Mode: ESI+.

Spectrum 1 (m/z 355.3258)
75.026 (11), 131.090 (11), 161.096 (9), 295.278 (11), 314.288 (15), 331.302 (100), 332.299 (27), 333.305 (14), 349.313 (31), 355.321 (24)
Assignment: Unknown. Observed at 5.7 min.

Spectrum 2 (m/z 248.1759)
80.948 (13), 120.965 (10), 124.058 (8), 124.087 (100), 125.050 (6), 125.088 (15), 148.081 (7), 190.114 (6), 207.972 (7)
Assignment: Tentative formulas, best first: C14H22N3O+, score 0.10. Observed at 6.1 min.

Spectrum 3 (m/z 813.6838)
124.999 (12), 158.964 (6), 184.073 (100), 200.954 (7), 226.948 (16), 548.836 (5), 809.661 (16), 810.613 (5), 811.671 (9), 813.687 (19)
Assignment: Likely the lipid SM 42:2;O2 (C47H93N2O6P, [M+H]+). Confidence 0.74. Observed at 7.5 min.

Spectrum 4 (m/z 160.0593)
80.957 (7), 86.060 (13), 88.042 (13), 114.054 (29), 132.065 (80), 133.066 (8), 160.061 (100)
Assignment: Tentative composition C6H10NO4+. This scan alone may not settle the call. Confidence 0.83. Observed at 0.3 min.
Structure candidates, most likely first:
0.08 2-(2-oxomorpholin-4-yl)acetic acid, O=C(O)CN1CCOC(=O)C1 as [M+H]+
0.05 N-(2-hydroxyethyl)iminodiacetic acid, O=C(O)CN(CCO)CC(=O)O as [M+H-H2O]+
0.87 none of these
Fragment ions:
m/z 160.061 C6H10NO4+ (precursor)
m/z 132.065 C5H10NO3+
m/z 114.054 C5H8NO2+
m/z 86.060 C4H8NO+

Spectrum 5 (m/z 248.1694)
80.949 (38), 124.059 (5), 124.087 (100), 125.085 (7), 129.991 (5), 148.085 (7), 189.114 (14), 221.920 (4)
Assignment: Tentative composition C12H19N6+. What was isolated is the M+1 isotope of that ion. Confidence 0.88. Observed at 6.9 min.

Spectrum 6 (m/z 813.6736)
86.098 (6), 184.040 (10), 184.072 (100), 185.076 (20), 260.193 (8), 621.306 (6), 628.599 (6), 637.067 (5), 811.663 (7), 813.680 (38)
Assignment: Likely the lipid SM 42:3;O2 (C47H91N2O6P, [M+H]+). What was isolated is the M+2 isotope of that ion. Confidence 0.82. Observed at 5.0 min.

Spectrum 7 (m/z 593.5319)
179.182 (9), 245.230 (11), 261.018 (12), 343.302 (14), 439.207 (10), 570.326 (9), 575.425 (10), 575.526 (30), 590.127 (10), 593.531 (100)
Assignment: No annotation. Observed at 5.3 min.

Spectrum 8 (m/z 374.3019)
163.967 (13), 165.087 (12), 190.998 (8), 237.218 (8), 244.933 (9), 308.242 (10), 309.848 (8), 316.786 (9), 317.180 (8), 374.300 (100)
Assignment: Composition C22H41NNaO2+; not identified further. This ion alone may not settle the call. Observed at 5.1 min.

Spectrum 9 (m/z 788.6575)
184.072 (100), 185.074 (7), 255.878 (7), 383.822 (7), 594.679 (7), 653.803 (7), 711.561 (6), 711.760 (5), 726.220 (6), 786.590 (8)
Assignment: Likely the lipid PC O-37:1 (C45H90NO7P, [M+H]+). This scan alone may not settle the call. Confidence 0.78. Observed at 5.0 min.
Fragment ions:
m/z 711.561 C42H80O6P+
m/z 184.072 C5H15NO4P+

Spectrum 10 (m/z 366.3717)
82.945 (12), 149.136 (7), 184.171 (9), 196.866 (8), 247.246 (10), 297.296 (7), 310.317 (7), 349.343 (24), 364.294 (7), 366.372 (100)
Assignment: A weak lead: FA 24:1 amide, C24H47NO, [M+H]+. Observed at 6.4 min.

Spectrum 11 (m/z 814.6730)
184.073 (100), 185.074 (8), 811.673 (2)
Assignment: Tentative composition C46H93N3O6P+. This scan alone may not settle the call. Confidence 0.52. Observed at 5.7 min.

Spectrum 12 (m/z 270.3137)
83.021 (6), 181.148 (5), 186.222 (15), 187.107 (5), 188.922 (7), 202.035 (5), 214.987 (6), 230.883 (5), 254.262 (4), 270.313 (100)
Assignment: Tentative composition C18H40N+. Observed at 4.1 min.

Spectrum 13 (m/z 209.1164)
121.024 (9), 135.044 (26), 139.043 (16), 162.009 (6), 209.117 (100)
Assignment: C12H17O3+; most likely C12H16O3 as [M+H]+. No structure assigned. Observed at 3.8 min.

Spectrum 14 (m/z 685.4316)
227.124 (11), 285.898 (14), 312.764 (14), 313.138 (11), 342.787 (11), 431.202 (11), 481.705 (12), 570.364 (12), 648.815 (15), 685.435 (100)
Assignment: Tentative composition C42H63NaO4P+. This ion alone may not settle the call. Observed at 6.3 min.

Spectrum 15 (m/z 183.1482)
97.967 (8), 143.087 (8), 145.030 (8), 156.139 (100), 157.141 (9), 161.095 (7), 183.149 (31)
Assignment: C10H19N2O+; most likely C10H18N2O as [M+H]+. No structure assigned. This scan alone may not settle the call. Confidence 0.75. Observed at 3.0 min.
Fragment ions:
m/z 183.149 C10H19N2O+ (precursor)
m/z 156.139 C9H18NO+

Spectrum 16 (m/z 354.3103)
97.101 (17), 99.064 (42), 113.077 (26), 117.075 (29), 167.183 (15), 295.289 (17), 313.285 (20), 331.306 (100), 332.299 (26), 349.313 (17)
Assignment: Tentative composition C23H41NNa+. This ion alone may not settle the call. Some main peaks are unassigned, so the spectrum may be mixed. Observed at 5.4 min.

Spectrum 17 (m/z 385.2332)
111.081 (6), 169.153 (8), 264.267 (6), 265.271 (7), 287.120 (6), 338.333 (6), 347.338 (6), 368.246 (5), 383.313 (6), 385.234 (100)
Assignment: Composition C22H34NaO4+; not identified further. This ion alone may not settle the call. Observed at 5.6 min.

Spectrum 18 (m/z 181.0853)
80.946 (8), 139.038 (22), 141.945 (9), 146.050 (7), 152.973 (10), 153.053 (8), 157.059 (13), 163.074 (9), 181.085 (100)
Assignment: C10H13O3+; most likely C10H12O3 as [M+H]+. No structure assigned. Observed at 3.4 min.

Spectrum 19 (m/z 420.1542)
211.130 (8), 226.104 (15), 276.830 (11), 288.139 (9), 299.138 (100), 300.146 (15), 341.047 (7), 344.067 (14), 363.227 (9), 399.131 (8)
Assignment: Tentative composition C20H26N3O5S+. This scan alone may not settle the call. Confidence 0.67. Observed at 3.1 min.
Fragment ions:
m/z 299.138 C17H19N2O3+

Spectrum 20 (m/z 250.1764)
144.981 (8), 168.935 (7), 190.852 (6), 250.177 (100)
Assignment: Composition C13H25NNaO2+; not identified further. This ion alone may not settle the call. Observed at 3.6 min.

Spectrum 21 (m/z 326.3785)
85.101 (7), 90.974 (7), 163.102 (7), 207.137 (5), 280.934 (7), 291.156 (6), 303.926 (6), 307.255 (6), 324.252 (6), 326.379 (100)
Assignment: Tentative composition C22H48N+. This scan alone may not settle the call. Observed at 4.9 min.

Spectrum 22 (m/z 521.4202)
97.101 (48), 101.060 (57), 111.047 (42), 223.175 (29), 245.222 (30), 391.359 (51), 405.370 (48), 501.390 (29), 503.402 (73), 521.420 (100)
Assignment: Tentative composition C32H57O5+. Confidence 0.55. Observed at 5.4 min.
Fragment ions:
m/z 521.420 C32H57O5+ (precursor)
m/z 503.402 C32H55O4+
m/z 405.370 C27H49O2+
m/z 391.359 C26H47O2+
m/z 101.060 C5H9O2+
m/z 97.101 C7H13+

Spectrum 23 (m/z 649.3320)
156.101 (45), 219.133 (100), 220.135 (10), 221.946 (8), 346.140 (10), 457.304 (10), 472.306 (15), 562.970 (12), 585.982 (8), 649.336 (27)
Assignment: Tentative composition C32H51NNaO11+. What was isolated is the M+1 isotope of that ion. Confidence 0.58. Observed at 3.4 min.

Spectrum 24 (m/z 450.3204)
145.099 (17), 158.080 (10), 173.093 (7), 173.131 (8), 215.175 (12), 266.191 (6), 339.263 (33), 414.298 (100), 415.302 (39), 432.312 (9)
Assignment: Tentatively glycodeoxycholic acid, CC(CCC(=O)NCC(=O)O)C1CCC2C3CCC4CC(O)CCC4(C)C3CC(O)C12C (C26H43NO5, [M+H]+). Likely class: Steroids and steroid derivatives. Confidence 0.56. Observed at 3.8 min.
Structure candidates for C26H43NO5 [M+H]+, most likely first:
0.56 glycodeoxycholic acid, CC(CCC(=O)NCC(=O)O)C1CCC2C3CCC4CC(O)CCC4(C)C3CC(O)C12C
0.04 Glycohyodeoxycholic acid, CC(CCC(=O)NCC(=O)O)C1CCC2C3CC(O)C4CC(O)CCC4(C)C3CCC12C
0.40 none of these
Fragment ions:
m/z 432.312 C26H42NO4+
m/z 414.298 C26H40NO3+
m/z 339.263 C24H35O+
m/z 173.131 C13H17+
m/z 158.080 C7H12NO3+
m/z 145.099 C11H13+

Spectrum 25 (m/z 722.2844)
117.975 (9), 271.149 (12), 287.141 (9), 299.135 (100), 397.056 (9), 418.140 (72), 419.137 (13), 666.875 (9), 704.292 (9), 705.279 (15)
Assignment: Not annotated. Observed at 3.9 min.

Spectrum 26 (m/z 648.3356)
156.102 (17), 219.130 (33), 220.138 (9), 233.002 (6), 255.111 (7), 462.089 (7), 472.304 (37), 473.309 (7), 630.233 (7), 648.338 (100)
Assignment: Tentative composition C32H51NNaO11+. This scan alone may not settle the call. Observed at 3.4 min.

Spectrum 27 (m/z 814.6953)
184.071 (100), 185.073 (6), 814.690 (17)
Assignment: A weak lead: SM 42:2;O2, C47H93N2O6P, [M+H]+. What was isolated is the M+1 isotope of that ion. Confidence 0.57. Observed at 5.6 min.

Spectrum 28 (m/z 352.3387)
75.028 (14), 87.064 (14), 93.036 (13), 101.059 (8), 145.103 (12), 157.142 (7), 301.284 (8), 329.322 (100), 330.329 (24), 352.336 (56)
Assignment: By mass alone: 157.142 C7H17N4+. Observed at 6.8 min.

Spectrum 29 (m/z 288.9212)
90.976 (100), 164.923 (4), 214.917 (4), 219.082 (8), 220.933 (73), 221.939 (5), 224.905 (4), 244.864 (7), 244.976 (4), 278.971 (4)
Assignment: Reads as inorganic or metal-containing ion. Confidence 0.80. Observed at 0.2 min.

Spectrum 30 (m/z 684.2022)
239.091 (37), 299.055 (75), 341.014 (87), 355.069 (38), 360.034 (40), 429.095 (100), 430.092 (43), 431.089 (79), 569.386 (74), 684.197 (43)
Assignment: Reads as siloxane background ion. This scan alone may not settle the call. Confidence 0.93. Observed at 7.2 min.

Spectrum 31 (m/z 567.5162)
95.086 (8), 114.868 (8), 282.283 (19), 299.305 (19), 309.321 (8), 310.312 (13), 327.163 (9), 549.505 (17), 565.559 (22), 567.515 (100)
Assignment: Precursor loses H2O to 549.505. By mass alone: 95.086 C7H11+. Observed at 5.2 min.

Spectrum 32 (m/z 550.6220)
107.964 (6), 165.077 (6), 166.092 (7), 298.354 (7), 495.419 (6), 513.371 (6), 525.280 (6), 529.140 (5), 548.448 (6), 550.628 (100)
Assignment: Tentative composition C38H80N+. This scan alone may not settle the call. Observed at 5.8 min.

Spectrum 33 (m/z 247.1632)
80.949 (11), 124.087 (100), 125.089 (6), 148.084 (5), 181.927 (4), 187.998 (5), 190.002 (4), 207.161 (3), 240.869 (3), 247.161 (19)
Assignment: The ion at 124.087 would be the monomer if this is a proton-bound dimer. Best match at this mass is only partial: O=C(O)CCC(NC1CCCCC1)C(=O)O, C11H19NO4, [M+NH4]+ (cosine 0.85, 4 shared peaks). Observed at 6.2 min.

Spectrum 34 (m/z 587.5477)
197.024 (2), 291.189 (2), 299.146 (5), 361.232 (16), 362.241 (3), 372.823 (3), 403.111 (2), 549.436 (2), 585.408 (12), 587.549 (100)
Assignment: Composition C36H72N2NaO2+; not identified further. This ion alone may not settle the call. Observed at 5.5 min.

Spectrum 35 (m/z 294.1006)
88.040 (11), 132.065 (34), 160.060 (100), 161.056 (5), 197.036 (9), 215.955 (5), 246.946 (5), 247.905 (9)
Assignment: Tentatively EDTA, O=C(O)CN(CCN(CC(=O)O)CC(=O)O)CC(=O)O (C10H16N2O8, [M+H]+). What was isolated is the M+1 isotope of that ion. Confidence 0.67. Observed at 0.9 min.

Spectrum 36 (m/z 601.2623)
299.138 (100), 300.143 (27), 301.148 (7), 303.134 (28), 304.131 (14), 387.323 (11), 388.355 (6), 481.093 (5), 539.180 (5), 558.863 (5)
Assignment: Tentative composition C33H37N4O7+. This scan alone may not settle the call. Confidence 0.77. Observed at 3.6 min.
Fragment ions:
m/z 304.131 C20H18NO2+
m/z 299.138 C17H19N2O3+

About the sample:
Organism or sample type: Homo sapiens
Acquired on: maXis
Data set: DrugMetabolism
